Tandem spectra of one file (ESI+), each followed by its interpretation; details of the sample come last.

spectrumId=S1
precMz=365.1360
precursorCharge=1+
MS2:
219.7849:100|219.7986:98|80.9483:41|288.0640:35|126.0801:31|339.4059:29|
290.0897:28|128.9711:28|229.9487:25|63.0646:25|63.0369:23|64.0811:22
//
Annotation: Ion formula C20H22NaO5+; adduct and structure open. This ion alone may not settle the call. Some main peaks are unassigned, so the spectrum may be mixed. Retention time: 639 s. Energy setting: 50.

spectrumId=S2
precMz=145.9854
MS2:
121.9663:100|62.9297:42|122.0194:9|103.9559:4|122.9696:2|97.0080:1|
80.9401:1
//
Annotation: Reads as inorganic or metal-containing ion. (p = 0.80). Retention time: 640 s. Energy setting: 50.

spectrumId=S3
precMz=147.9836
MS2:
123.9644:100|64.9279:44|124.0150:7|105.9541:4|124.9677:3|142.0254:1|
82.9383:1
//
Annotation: Reads as inorganic or metal-containing ion. (p = 0.80). Retention time: 640 s. Energy setting: 50.

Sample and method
MS platform: Thermo Q Exactive HF hybrid Orbitrap
Study design: Particulate metabolites were measured in surface seawater near the Hawaiian coast during a volcanic eruption. Stations differ in impact from lava-driven upwelling, with one station inside a phytoplankton bloom and another oligotrophic. The study asks how community metabolism differs between them.
Run type: pooled QC
This injection: material: Phytoplankton
Data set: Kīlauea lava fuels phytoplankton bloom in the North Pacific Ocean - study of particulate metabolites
